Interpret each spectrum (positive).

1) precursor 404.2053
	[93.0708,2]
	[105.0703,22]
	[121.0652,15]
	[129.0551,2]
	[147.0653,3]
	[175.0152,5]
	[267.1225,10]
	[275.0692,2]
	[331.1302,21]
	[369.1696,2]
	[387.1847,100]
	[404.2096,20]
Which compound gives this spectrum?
Fragments with one fitting formula: 121.0652 C8H9O+, 105.0703 C8H9+. RT 0.7 min.

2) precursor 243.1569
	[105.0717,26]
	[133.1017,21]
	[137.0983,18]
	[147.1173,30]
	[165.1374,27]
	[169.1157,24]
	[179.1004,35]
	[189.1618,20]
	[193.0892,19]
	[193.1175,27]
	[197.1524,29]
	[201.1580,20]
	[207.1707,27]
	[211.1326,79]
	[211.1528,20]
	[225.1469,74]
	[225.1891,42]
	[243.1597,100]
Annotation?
Losses from the precursor: H2O to 225.1469. RT 0.5 min.

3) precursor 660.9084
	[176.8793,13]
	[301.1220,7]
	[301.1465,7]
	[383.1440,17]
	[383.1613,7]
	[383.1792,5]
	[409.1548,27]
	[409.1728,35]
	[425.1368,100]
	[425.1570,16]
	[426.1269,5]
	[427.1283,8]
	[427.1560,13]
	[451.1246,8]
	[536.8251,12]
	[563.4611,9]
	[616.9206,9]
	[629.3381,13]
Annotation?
Likely inorganic or metal-containing ion. A better scan would help confirm this. Estimated probability 0.74. RT 0.5 min.

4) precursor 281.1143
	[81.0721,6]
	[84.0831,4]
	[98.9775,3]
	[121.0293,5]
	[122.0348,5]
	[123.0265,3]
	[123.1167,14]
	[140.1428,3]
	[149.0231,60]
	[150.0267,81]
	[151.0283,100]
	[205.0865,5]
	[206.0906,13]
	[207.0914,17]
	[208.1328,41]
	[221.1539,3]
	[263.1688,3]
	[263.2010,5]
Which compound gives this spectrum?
Tentative formulas, best first: C13H17N2O5+, score 0.11. Fragments with one fitting formula: 123.1167 C9H15+. RT 0.5 min.

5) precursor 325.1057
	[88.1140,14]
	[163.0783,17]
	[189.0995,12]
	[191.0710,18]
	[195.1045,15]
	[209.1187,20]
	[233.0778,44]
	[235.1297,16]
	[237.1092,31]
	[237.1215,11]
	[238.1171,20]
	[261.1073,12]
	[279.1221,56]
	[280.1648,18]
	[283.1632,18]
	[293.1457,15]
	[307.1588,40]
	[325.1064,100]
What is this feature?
No confident match or formula. RT 0.5 min.

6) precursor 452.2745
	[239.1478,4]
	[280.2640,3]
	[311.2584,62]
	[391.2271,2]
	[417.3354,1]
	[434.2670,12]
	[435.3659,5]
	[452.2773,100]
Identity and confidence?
A weak lead: LPE 16:1, C21H42NO7P, [M+H]+. Estimated probability 0.50. RT 1.2 min.
Assigned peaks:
452.2773 = C21H43NO7P+ precursor
434.2670 = C21H41NO6P+
311.2584 = C19H35O3+
280.2640 = C18H34NO+

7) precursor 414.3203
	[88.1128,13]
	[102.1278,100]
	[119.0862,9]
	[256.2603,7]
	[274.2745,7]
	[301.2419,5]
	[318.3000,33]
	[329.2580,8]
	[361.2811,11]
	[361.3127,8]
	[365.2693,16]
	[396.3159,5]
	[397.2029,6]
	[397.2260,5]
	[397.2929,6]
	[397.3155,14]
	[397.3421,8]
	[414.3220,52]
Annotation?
Tentative formulas, best first: C23H44NO5+, score 0.73. Under C23H44NO5+: assigned ions: 397.2929 C23H41O5+, 365.2693 C22H37O4+, 318.3000 C18H40NO3+, 274.2745 C16H36NO2+, 119.0862 C9H11+, 102.1278 C6H16N+, 88.1128 C5H14N+. RT 1.0 min.

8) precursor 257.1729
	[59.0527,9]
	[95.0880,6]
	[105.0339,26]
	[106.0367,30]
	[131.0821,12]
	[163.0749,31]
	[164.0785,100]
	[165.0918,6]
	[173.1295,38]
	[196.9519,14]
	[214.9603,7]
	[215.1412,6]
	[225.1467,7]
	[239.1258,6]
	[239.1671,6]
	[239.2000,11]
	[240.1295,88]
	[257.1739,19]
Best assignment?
No annotation. RT 0.5 min.

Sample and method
Sample origin: Mus musculus
Genotype: wild type
Method: QTOF positive mode
Material: macrophages
Treatment: adipocyte conditioned medium, BSA
Title: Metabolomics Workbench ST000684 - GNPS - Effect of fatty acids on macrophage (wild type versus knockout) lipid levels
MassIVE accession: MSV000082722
